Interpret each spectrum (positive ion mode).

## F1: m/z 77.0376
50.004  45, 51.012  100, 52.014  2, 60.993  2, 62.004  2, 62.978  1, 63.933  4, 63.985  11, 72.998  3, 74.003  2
Tentative composition C6H5+. A better scan would help confirm this. Some main peaks are unassigned, so the spectrum may be mixed. Eluted at 0.6 min.

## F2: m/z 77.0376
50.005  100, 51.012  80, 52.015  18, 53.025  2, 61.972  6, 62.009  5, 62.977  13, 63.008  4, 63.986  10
Tentative composition C6H5+. A better scan would help confirm this. Some main peaks are unassigned, so the spectrum may be mixed. Eluted at 0.7 min.

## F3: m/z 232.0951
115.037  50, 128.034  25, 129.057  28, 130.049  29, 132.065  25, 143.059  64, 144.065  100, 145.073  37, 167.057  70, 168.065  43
Formula candidates: C13H14NO3+ (76% of fragment height). Top candidate: [M+H]+ of C13H13NO3. If C13H14NO3+: assigned ions: 168.065 C8H10NO3+, 144.065 C6H10NO3+, 132.065 C5H10NO3+, 130.049 C5H8NO3+, 128.034 C5H6NO3+. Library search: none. Eluted at 0.7 min.

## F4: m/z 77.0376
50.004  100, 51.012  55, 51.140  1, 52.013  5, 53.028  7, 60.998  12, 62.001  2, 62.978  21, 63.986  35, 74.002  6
Tentative composition C6H5+. A better scan would help confirm this. Some main peaks are unassigned, so the spectrum may be mixed. Eluted at 0.7 min.

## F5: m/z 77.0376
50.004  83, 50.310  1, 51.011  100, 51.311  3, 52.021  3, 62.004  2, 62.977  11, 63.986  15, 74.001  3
Tentative composition C6H5+. A better scan would help confirm this. Some main peaks are unassigned, so the spectrum may be mixed. Eluted at 0.7 min.

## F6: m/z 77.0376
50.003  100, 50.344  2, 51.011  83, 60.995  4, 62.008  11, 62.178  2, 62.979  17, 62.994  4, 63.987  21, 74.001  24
Tentative composition C6H5+. A better scan would help confirm this. Some main peaks are unassigned, so the spectrum may be mixed. Eluted at 0.7 min.

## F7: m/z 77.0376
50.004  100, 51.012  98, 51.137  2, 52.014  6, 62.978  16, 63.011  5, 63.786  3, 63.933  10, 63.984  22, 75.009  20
Tentative composition C6H5+. A better scan would help confirm this. Some main peaks are unassigned, so the spectrum may be mixed. Eluted at 0.7 min.

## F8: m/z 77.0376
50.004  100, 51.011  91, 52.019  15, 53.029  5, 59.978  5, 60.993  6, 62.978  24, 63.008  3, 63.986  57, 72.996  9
Tentative composition C6H5+. A better scan would help confirm this. Some main peaks are unassigned, so the spectrum may be mixed. Eluted at 0.7 min.

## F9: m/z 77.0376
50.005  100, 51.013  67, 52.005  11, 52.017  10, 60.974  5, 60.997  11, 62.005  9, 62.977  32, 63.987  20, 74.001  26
Tentative composition C6H5+. A better scan would help confirm this. Some main peaks are unassigned, so the spectrum may be mixed. Eluted at 0.7 min.

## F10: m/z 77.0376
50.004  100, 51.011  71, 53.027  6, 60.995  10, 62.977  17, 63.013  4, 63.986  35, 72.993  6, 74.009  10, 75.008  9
Tentative composition C6H5+. A better scan would help confirm this. Some main peaks are unassigned, so the spectrum may be mixed. Eluted at 0.7 min.

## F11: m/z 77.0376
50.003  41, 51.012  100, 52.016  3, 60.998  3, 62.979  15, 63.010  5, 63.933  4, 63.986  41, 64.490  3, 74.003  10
Tentative composition C6H5+. A better scan would help confirm this. Some main peaks are unassigned, so the spectrum may be mixed. Eluted at 0.7 min.

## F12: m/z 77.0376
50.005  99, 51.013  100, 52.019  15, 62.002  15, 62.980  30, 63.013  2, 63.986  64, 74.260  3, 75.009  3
Tentative composition C6H5+. A better scan would help confirm this. Some main peaks are unassigned, so the spectrum may be mixed. Eluted at 0.8 min.

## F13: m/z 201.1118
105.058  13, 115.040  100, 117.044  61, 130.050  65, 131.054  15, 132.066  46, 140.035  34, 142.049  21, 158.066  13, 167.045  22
Small ions: 130.050 C5H8NO3+. Formula: undetermined. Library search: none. Eluted at 0.9 min.

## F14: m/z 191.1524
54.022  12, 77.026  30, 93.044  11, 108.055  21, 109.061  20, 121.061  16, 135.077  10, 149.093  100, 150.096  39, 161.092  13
Formula: undetermined. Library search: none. Eluted at 1.0 min.

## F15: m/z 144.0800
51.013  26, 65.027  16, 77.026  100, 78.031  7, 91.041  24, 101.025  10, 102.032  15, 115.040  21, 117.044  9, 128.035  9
Tentative composition C10H10N+. A better scan would help confirm this. Eluted at 1.0 min.

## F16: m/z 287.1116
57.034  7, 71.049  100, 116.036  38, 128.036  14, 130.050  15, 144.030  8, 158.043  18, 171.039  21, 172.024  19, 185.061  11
Small ions: 130.050 C5H8NO3+, 57.034 C3H5O+. Formula: undetermined. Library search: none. Eluted at 1.1 min.

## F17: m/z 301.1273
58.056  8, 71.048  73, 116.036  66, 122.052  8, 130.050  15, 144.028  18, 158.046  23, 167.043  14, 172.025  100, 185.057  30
Small ions: 130.050 C5H8NO3+. Formula candidates: C15H17N4O3+ (79% of fragment height). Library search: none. Eluted at 1.1 min.

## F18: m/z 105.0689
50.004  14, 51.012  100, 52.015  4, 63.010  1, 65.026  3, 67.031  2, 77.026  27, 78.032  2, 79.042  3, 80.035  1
Ion formula C8H9+; adduct and structure open. A better scan would help confirm this. Some main peaks are unassigned, so the spectrum may be mixed. Eluted at 1.2 min.

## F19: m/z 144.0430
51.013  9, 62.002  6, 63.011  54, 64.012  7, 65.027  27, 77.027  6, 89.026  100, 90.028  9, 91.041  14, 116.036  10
Formula candidates: C9H6NO+ (57% of fragment height). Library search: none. Eluted at 1.2 min.

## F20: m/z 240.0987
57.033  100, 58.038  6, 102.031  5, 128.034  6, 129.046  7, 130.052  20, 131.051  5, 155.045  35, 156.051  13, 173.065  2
Small ions: 128.034 C5H6NO3+, 57.033 C3H5O+. Formula: undetermined. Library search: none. Eluted at 1.3 min.

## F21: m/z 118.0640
51.012  23, 52.992  5, 58.055  16, 63.011  12, 65.027  100, 66.033  4, 77.027  18, 89.026  14, 90.033  14 <C6H4N+ (loss of C2H4)>, 91.042  48
Ion formula C8H8N+; adduct and structure open. A better scan would help confirm this. Eluted at 1.6 min.

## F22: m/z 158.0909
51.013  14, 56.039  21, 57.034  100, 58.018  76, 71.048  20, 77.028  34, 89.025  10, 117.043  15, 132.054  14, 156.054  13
Small ions: 57.034 C3H5O+. Formula: undetermined. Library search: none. Eluted at 2.0 min.

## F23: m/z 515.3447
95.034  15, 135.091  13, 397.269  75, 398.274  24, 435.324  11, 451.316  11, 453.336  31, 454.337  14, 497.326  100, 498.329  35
Tentative composition C28H48N2NaO5+. Eluted at 2.0 min.

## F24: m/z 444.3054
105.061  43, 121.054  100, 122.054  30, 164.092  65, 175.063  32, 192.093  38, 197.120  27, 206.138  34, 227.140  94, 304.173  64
Formula: undetermined. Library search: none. Eluted at 2.6 min.

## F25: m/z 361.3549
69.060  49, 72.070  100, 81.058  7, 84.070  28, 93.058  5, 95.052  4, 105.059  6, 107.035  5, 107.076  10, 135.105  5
Ion formula C24H45N2+; adduct and structure open. A better scan would help confirm this. Some main peaks are unassigned, so the spectrum may be mixed. Eluted at 2.6 min.

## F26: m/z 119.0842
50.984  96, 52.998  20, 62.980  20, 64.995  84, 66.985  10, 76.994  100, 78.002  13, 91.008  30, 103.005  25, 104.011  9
Ion formula C9H11+; adduct and structure open. A better scan would help confirm this. Some main peaks are unassigned, so the spectrum may be mixed. Eluted at 2.8 min.

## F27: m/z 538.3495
81.059  22, 93.058  13, 105.058  77, 109.089  20, 121.090  16, 132.069  17, 175.133  12 <C9H19O3+>, 200.093  18 <C9H14NO4+>, 256.158  100, 257.157  28
Probably LPC 18:1;O, C26H52NO8P, as [M+H]+. A better scan would help confirm this. Eluted at 2.8 min.

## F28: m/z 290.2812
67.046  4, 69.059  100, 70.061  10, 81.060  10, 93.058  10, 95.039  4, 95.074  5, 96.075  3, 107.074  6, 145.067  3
Tentative composition C20H36N+. A better scan would help confirm this. Some main peaks are unassigned, so the spectrum may be mixed. Eluted at 2.9 min.

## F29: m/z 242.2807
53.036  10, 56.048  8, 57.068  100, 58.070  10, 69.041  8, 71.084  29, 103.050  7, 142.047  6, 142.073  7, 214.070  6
Small ions: 71.084 C5H11+. Formula: undetermined. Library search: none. Eluted at 3.4 min.

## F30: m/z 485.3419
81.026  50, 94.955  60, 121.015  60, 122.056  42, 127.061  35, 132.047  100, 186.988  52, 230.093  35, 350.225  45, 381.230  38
Ion formula C25H50NaO7+; adduct and structure open. This ion alone may not settle the call. Eluted at 3.4 min.

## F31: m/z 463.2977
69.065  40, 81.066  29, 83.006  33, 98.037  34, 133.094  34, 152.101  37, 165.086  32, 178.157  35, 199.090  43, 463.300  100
Tentative composition C25H44NaO6+. This ion alone may not settle the call. Some main peaks are unassigned, so the spectrum may be mixed. Eluted at 3.5 min.

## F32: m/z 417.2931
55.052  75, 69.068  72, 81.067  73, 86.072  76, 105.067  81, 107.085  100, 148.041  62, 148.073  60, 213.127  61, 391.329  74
Small ions: 107.085 C8H11+. Formula: undetermined. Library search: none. Eluted at 3.6 min.

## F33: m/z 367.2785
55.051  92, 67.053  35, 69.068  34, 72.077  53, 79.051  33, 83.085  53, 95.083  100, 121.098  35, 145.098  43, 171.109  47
Small ions: 83.085 C6H11+. Formula: undetermined. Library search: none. Eluted at 3.7 min.

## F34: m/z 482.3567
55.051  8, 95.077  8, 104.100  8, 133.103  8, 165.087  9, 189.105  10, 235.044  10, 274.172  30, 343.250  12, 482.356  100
Ion formula C24H53NO6P+; adduct and structure open. A better scan would help confirm this. Eluted at 3.7 min.

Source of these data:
Study organism: Marine sponges, algae and tunicates
Preparation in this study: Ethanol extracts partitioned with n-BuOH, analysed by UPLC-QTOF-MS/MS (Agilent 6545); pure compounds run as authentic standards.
Study design: The study prioritised one sponge extract containing a new alkaloid family.
Run details: method: UPLC-QTOF MS/MS, Agilent 6545; material: marine sponge n-BuOH extract; extract: n-BuOH partition of EtOH extract
Dataset: Marine Specimens Lab
